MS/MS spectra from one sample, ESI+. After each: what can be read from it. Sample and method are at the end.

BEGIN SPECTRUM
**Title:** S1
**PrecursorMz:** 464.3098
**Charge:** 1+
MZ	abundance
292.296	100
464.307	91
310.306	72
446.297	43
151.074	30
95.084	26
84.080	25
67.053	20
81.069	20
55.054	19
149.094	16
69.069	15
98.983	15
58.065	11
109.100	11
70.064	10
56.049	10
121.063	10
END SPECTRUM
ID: Small ions: 58.065 C3H8N+, 56.049 C3H6N+, 55.054 C4H7+. tR 7.7 min.

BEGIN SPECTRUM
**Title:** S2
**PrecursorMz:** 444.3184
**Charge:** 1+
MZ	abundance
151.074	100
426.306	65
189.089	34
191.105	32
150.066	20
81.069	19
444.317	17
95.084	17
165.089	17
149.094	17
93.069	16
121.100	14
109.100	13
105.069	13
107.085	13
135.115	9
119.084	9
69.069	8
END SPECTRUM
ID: Precursor loses H2O to 426.306. Small ions: 150.066 C7H8N3O+. tR 7.7 min.

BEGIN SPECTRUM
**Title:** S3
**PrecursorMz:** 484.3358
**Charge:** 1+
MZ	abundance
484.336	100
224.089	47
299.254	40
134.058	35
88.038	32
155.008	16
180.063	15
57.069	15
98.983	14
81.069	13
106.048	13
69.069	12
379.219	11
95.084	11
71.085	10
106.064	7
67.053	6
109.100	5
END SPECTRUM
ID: Small ions: 57.069 C4H9+. tR 7.6 min.

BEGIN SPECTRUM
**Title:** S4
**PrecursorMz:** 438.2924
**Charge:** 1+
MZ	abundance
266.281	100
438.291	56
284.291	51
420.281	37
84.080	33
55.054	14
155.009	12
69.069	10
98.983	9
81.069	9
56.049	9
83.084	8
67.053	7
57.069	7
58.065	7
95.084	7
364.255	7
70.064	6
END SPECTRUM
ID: Precursor loses H2O to 420.281. Small ions: 58.065 C3H8N+, 57.069 C4H9+, 56.049 C3H6N+, 55.054 C4H7+. tR 7.6 min.

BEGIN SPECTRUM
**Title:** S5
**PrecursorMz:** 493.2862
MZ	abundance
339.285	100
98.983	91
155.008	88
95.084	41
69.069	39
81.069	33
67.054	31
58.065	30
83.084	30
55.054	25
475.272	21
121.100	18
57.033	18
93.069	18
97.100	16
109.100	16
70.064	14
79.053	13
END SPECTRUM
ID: Small ions: 58.065 C3H8N+, 57.033 C3H5O+, 55.054 C4H7+. tR 7.6 min.

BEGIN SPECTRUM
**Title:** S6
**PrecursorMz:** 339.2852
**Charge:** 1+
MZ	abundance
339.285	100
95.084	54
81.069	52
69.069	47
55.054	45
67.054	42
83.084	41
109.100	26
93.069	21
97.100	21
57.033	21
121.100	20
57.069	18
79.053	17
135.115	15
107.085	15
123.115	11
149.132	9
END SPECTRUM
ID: Small ions: 57.069 C4H9+, 57.033 C3H5O+, 55.054 C4H7+. tR 7.6 min.

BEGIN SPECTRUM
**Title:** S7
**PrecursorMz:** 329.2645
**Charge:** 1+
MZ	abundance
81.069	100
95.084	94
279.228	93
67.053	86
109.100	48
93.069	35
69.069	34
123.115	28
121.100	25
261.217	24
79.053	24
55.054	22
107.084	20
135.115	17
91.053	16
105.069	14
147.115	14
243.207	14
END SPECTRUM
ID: Small ions: 55.054 C4H7+. tR 7.6 min.

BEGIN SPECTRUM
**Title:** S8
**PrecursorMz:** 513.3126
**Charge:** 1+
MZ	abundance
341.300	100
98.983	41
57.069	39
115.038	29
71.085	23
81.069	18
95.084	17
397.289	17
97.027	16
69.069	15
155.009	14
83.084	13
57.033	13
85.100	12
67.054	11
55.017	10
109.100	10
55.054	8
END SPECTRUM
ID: Small ions: 57.069 C4H9+, 57.033 C3H5O+, 55.054 C4H7+, 55.017 C3H3O+. tR 7.8 min.

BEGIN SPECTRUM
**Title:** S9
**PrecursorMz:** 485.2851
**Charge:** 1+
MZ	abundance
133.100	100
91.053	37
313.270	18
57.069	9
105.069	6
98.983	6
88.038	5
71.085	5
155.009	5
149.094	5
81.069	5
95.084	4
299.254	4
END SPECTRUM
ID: Tentative composition C22H42N2NaO8+. This ion alone may not settle the call. tR 7.6 min.
Peaks:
57.069 C4H9+
71.085 C5H11+
149.094 C8H14NaO+
155.009 C5H3N2O4+

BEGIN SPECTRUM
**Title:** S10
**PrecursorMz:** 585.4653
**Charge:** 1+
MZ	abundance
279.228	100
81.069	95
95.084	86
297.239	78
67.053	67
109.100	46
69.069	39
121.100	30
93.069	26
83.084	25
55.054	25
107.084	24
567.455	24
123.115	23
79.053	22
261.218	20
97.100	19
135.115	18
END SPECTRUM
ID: Precursor loses H2O to 567.455. Small ions: 55.054 C4H7+. tR 7.7 min.

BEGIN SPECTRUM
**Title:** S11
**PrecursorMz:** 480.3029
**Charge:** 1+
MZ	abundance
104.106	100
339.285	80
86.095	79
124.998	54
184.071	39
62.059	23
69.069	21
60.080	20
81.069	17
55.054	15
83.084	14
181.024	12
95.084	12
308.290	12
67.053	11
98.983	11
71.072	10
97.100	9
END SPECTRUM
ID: Small ions: 62.059 C2H8NO+, 60.080 C3H10N+, 55.054 C4H7+. tR 7.6 min.

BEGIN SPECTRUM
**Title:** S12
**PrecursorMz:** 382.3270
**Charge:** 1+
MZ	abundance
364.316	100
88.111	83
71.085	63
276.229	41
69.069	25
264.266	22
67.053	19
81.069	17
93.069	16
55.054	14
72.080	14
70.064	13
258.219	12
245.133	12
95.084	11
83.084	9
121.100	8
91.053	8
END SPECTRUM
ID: Precursor loses H2O to 364.316. Small ions: 55.054 C4H7+. tR 7.6 min.

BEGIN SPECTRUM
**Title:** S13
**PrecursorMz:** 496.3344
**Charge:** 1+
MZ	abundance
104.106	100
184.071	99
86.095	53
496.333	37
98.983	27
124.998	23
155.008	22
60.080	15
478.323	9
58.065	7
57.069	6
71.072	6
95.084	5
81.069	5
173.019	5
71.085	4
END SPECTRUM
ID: Small ions: 60.080 C3H10N+, 58.065 C3H8N+, 57.069 C4H9+. tR 7.8 min.

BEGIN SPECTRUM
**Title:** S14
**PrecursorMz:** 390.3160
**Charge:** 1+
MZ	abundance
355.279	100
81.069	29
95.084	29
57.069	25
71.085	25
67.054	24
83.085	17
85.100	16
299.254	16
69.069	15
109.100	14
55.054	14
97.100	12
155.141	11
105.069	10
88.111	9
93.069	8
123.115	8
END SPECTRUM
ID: Precursor loses H2O + NH3 to 355.279. Small ions: 57.069 C4H9+, 55.054 C4H7+. tR 7.7 min.

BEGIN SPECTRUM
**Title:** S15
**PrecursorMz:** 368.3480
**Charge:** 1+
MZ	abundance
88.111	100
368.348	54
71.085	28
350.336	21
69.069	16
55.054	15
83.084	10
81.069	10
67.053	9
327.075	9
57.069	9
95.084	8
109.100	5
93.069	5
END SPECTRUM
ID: Precursor loses H2O to 350.336. Small ions: 57.069 C4H9+, 55.054 C4H7+. tR 7.8 min.

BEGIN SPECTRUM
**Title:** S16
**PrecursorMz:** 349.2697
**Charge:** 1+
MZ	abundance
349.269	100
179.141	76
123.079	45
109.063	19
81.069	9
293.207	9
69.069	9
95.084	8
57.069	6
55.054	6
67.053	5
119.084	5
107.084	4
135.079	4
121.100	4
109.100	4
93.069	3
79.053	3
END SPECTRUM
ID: Precursor loses C4H8 to 293.207. Small ions: 57.069 C4H9+, 55.054 C4H7+. tR 7.7 min.

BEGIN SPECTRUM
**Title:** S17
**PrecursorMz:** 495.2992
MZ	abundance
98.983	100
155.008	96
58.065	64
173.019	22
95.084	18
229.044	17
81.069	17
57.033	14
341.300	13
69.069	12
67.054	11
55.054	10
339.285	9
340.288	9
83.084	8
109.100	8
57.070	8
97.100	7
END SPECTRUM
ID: Small ions: 58.065 C3H8N+, 57.070 C4H9+, 57.033 C3H5O+, 55.054 C4H7+. tR 7.8 min.

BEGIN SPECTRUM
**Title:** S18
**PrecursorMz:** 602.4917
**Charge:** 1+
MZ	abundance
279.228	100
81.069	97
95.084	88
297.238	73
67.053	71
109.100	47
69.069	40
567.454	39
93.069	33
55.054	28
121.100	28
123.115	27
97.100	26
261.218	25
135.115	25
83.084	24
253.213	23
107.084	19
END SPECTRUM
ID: Precursor loses H2O + NH3 to 567.454. Small ions: 55.054 C4H7+. tR 7.7 min.

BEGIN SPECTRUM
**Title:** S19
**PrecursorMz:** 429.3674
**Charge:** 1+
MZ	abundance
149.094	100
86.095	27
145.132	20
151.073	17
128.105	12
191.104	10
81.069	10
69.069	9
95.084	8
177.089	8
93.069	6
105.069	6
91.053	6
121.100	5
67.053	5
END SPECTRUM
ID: Unknown. tR 7.6 min.

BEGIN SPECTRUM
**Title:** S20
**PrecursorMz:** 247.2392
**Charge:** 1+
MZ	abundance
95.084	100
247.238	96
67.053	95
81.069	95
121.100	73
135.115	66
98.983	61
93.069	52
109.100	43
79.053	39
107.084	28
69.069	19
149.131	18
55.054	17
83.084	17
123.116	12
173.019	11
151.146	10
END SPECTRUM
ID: Small ions: 55.054 C4H7+. tR 7.6 min.

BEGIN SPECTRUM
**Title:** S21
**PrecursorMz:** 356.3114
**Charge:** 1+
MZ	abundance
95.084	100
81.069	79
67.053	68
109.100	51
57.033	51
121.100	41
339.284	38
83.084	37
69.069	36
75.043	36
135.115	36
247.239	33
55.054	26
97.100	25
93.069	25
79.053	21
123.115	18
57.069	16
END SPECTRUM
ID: Precursor loses NH3 to 339.284. Small ions: 57.069 C4H9+, 57.033 C3H5O+, 55.054 C4H7+. tR 7.7 min.

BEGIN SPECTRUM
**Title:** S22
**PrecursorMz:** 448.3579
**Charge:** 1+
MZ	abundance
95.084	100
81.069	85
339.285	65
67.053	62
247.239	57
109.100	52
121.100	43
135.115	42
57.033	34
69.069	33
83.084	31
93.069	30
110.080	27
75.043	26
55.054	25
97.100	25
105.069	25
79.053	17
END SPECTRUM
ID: Small ions: 57.033 C3H5O+, 55.054 C4H7+. tR 7.7 min.

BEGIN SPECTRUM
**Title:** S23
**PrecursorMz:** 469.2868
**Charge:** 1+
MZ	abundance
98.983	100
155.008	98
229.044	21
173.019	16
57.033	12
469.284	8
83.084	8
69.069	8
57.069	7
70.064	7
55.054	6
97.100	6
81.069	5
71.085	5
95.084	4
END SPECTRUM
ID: Small ions: 57.069 C4H9+, 57.033 C3H5O+, 55.054 C4H7+. tR 7.8 min.

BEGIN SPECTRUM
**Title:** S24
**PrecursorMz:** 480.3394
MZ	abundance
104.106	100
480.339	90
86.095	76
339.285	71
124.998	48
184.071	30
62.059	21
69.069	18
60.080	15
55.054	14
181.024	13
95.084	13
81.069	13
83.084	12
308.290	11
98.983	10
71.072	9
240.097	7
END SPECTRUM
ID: Small ions: 62.059 C2H8NO+, 60.080 C3H10N+, 55.054 C4H7+. tR 7.6 min.

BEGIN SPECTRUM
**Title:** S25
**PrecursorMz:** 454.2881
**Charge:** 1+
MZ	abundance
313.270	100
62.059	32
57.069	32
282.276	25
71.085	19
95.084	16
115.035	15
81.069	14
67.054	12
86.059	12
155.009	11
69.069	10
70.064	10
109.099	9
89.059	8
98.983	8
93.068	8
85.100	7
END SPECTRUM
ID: Precursor loses C2H8NO4P to 313.270. Small ions: 62.059 C2H8NO+, 57.069 C4H9+. tR 7.8 min.

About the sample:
Species: Mus musculus
MS platform: Q Exactive
Sample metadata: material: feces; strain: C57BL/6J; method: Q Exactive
Title: Hyperglycemic Gut Antibiotic Resilience
